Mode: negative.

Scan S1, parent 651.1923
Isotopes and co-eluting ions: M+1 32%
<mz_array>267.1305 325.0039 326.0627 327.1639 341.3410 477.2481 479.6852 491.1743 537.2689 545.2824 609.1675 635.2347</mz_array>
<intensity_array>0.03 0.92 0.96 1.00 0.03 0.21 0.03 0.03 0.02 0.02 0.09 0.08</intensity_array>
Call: Best ion formula, uncertain: C30H35O16-. This scan alone may not settle the call. tR 36.9 min. CE 35.

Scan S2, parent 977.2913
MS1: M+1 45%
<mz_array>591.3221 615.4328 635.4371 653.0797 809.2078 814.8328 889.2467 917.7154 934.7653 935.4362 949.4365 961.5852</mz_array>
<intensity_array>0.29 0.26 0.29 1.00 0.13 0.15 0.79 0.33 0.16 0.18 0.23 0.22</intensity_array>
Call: Best ion formula, uncertain: C45H53O24-. This scan alone may not settle the call. tR 36.9 min. CE 35.

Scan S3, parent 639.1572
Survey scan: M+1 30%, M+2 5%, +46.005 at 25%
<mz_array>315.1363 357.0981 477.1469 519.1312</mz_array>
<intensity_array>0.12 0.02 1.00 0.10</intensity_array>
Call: Ion formula C28H31O17-; adduct and structure open. This scan alone may not settle the call. tR 37.1 min. CE 35.

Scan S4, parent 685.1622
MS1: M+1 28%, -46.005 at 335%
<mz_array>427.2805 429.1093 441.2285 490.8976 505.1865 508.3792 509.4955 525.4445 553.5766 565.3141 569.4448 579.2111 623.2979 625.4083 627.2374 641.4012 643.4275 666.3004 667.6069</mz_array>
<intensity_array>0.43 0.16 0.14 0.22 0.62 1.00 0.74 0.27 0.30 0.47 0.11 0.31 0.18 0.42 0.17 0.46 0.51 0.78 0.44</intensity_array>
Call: Best ion formula, uncertain: C29H33O19-. Much of the strong signal is not assigned to this ion. tR 37.1 min. CE 35.

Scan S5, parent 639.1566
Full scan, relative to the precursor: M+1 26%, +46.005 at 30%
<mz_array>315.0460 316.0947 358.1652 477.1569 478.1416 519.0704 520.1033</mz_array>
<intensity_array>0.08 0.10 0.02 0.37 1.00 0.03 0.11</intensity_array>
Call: Ion formula C28H31O17-; adduct and structure open. This scan alone may not settle the call. Much of the strong signal is not assigned to this ion. tR 37.2 min. CE 35.

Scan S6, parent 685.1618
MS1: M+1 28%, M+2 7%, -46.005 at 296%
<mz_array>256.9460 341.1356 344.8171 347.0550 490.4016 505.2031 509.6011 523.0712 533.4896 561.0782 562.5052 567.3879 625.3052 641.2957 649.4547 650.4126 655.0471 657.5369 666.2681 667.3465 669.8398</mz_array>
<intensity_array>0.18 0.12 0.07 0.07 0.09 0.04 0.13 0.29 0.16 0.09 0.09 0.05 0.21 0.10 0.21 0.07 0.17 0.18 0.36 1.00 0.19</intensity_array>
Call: Best ion formula, uncertain: C29H33O19-. Much of the strong signal is not assigned to this ion. tR 37.2 min. CE 35.

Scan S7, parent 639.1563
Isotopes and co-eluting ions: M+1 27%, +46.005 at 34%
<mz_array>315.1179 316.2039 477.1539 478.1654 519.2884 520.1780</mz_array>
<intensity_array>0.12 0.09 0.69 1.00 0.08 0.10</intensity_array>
<label>"C25H15-" "" "" "" "" ""</label>
Call: Likely formula C28H32O17 ([M-H]-, ion C28H31O17-). This scan alone may not settle the call. (p = 0.81). tR 37.2 min. CE 35.

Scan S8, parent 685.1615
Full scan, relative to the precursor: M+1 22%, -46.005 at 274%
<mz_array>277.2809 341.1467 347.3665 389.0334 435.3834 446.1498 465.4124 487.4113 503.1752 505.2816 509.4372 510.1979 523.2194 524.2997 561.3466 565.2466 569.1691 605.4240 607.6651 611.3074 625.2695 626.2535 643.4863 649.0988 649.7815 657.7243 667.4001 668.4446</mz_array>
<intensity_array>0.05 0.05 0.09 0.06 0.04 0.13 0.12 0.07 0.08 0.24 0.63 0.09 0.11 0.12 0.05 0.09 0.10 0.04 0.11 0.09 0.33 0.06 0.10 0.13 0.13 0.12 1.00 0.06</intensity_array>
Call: Best ion formula, uncertain: C29H33O19-. Much of the strong signal is not assigned to this ion. tR 37.2 min. CE 35.

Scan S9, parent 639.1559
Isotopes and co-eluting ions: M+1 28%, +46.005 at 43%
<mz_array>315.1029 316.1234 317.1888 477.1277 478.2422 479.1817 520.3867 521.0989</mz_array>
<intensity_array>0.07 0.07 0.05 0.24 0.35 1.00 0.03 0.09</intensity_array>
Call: Ion formula C28H31O17-; adduct and structure open. This scan alone may not settle the call. Much of the strong signal is not assigned to this ion. tR 37.3 min. CE 35.

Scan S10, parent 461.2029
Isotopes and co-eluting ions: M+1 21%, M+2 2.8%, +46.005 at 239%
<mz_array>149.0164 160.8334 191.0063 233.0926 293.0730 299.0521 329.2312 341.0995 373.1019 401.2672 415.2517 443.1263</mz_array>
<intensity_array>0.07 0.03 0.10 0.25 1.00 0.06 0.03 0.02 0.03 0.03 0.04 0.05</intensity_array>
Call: Ion formula C21H33O11-; adduct and structure open. This scan alone may not settle the call. Much of the strong signal is not assigned to this ion. tR 37.3 min. CE 35.

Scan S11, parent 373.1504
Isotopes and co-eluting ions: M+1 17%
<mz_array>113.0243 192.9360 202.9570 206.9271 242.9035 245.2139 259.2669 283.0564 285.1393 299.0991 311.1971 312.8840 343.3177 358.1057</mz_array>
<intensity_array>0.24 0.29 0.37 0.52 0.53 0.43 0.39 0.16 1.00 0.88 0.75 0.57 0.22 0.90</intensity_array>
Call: Best ion formula, uncertain: C17H25O9-. This scan alone may not settle the call. Much of the strong signal is not assigned to this ion. tR 37.3 min. CE 35.

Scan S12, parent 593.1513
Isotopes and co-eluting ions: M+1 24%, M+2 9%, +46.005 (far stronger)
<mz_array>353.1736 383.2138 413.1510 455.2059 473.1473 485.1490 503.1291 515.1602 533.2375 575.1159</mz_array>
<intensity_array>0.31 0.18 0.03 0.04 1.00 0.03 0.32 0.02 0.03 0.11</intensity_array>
<label>"" "" "" "" "C24H25O10-" "" "" "" "" ""</label>
Call: Ion formula C27H29O15-; adduct and structure open. This scan alone may not settle the call. (p = 0.93). tR 37.3 min. CE 35.

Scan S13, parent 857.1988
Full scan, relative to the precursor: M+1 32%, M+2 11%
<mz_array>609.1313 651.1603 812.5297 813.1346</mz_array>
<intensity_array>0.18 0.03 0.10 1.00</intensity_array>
<label>"C23H29O19-" "" "" "C33H33O24- (C3H8 lost)"</label>
Call: Best ion formula, uncertain: C36H41O24-. (p = 0.55). tR 37.4 min. CE 35.
Candidates for C36H42O24 [M-H]-, with the chance of each: O=C(O)CC(=O)OCC1OC(OC2C(Oc3c(-c4ccc(O)cc4)oc4cc(OC5OC(CO)C(O)C(O)C5O)cc(O)c4c3=O)OC(CO)C(O)C2O)C(O)C(O)C1O, p=0.16; O=C(O)CC(=O)OCC1OC(Oc2c(-c3ccc(O)cc3)oc3cc(OC4OC(CO)C(O)C(O)C4O)cc(O)c3c2=O)C(OC2OC(CO)C(O)C(O)C2O)C(O)C1O, p=0.05; other, p=0.79

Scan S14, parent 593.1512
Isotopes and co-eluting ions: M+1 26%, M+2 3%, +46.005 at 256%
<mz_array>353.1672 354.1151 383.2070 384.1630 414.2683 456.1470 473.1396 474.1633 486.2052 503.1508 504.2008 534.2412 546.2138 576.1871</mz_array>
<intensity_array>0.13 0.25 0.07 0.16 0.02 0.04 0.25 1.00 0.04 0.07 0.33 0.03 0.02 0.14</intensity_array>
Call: Ion formula C27H29O15-; adduct and structure open. This scan alone may not settle the call. Much of the strong signal is not assigned to this ion. tR 37.4 min. CE 35.

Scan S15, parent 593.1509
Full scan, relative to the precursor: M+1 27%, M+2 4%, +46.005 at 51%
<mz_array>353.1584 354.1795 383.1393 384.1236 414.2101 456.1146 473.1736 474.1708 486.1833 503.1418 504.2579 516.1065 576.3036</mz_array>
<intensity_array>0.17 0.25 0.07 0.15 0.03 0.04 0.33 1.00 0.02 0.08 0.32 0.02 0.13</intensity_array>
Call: Best ion formula, uncertain: C27H29O15-. This scan alone may not settle the call. Much of the strong signal is not assigned to this ion. tR 37.4 min. CE 35.

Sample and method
Listed for the study as a whole: Petroselinum crispum, blank sample
MS platform: LTQ-FT (Thermo Fisher Scientific)
Sample metadata: tissue: shoot; organism: Petroselinum crispum; cultivar: Paramount
Title: LC-MS analysis of parsley
